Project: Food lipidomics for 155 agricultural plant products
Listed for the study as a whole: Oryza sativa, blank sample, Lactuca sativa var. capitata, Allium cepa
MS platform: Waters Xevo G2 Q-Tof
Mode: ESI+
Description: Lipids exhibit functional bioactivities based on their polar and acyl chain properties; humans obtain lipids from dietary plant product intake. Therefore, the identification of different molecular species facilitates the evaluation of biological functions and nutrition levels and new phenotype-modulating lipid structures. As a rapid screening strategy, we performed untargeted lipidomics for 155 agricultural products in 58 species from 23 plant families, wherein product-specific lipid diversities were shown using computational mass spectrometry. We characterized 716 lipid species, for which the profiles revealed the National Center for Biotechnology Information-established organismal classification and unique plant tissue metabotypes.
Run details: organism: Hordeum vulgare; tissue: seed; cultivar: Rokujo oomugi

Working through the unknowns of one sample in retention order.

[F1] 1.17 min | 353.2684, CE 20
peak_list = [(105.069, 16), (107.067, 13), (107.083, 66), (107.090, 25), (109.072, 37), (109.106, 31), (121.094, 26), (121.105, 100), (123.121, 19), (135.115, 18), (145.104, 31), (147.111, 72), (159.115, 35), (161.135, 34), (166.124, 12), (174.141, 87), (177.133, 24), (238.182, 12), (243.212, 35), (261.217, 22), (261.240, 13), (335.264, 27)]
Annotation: Best ion formula, uncertain: C21H37O4+. Some main peaks are unassigned, so the spectrum may be mixed.

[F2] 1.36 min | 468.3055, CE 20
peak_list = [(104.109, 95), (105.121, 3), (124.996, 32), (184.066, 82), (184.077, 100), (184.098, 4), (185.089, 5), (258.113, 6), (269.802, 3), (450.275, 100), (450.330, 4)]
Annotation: Best ion formula, uncertain: C22H47NO7P+. This scan alone may not settle the call.

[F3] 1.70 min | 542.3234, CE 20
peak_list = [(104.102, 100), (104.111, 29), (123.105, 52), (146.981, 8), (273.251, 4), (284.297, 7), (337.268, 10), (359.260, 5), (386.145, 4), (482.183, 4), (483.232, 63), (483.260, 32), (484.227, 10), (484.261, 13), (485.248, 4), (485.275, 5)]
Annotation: The ion is C26H50NNaO7P+. Another ion of the same compound would help confirm this. Some main peaks are unassigned, so the spectrum may be mixed.

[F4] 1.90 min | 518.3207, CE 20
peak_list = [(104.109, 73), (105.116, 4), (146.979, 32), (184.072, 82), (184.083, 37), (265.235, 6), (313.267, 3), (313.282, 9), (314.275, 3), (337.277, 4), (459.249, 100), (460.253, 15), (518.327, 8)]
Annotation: Mass differences fit C3H9N to 459.249. Likely the lipid LPC 16:0 (C24H50NO7P, [M+Na]+).

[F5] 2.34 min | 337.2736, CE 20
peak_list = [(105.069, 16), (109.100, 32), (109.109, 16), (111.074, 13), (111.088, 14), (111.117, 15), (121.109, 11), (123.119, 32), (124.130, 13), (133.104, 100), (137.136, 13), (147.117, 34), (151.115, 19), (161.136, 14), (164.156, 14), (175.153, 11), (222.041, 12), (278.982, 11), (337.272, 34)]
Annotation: Best ion formula, uncertain: C21H37O3+. Some main peaks are unassigned, so the spectrum may be mixed.

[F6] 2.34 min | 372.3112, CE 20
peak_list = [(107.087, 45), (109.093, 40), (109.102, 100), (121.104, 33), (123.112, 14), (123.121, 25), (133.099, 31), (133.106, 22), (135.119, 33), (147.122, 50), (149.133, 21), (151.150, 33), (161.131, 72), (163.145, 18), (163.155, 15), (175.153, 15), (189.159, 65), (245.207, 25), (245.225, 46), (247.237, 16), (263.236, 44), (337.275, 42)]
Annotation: Mass differences fit H2O + NH3 to 337.275. The ion is C21H42NO4+. Some main peaks are unassigned, so the spectrum may be mixed.

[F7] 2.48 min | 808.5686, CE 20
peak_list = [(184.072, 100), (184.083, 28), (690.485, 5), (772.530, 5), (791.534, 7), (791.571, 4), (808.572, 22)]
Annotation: Best ion formula, uncertain: C42H83NO11P+.
Possible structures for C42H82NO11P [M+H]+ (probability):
  CCCCCCCCCCCCCCCC(=O)OCC(COP(=O)([O-])OCC[N+](C)(C)C)OC(=O)CCCCCCCC1OOC(CCCCCCCC)O1, p=0.19
  something else, p=0.81

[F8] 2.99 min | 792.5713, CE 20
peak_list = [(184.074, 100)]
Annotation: Likely formula C42H82NO10P ([M+H]+, ion C42H83NO10P+). Class: Glycerophospholipids.

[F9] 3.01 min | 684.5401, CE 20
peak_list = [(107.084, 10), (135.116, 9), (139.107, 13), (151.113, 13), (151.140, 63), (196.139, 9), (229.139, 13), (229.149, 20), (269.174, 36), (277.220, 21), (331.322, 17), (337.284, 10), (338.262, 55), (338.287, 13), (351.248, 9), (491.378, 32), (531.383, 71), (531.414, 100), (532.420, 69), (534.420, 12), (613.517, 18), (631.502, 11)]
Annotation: Small ions: 151.113 C10H15O+.

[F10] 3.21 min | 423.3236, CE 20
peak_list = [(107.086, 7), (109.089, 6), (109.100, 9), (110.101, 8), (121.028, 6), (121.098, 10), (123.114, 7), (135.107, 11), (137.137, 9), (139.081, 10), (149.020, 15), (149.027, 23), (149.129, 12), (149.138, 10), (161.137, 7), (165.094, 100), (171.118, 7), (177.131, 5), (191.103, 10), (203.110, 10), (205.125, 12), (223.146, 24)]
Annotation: Best ion formula, uncertain: C29H43O2+. This scan alone may not settle the call. Some main peaks are unassigned, so the spectrum may be mixed.

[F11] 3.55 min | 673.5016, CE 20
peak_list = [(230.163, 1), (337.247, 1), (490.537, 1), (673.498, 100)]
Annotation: Best ion formula, uncertain: C39H70NaO7+. Another ion of the same compound would help confirm this.

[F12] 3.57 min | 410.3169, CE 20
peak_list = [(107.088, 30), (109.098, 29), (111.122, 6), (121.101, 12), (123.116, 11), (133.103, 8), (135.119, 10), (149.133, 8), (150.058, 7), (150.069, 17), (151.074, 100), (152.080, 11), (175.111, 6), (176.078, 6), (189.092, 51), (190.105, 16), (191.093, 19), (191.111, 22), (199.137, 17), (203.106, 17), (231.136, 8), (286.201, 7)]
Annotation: Small ions: 149.133 C11H17+, 121.101 C9H13+.

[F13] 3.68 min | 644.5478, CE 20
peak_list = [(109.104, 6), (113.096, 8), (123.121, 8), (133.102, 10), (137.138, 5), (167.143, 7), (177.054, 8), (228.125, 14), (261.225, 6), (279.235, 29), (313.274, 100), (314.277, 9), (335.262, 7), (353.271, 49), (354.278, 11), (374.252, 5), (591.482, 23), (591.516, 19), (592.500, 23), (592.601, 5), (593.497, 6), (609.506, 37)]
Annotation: Best ion formula, uncertain: C37H74NO7+.

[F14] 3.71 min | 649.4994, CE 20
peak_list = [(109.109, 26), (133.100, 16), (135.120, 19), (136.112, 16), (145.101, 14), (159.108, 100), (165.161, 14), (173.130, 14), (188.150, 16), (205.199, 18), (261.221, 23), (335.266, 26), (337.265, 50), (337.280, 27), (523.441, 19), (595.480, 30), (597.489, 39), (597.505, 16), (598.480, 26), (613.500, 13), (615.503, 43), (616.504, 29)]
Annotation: Best ion formula, uncertain: C37H70NaO7+. Another ion of the same compound would help confirm this.

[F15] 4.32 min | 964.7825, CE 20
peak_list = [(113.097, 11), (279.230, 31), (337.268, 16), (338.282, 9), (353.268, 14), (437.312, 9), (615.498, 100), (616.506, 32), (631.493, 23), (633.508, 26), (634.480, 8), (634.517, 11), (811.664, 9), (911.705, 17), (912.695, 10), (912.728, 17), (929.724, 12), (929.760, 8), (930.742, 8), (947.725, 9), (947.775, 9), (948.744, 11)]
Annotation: Best ion formula, uncertain: C57H106NO10+.
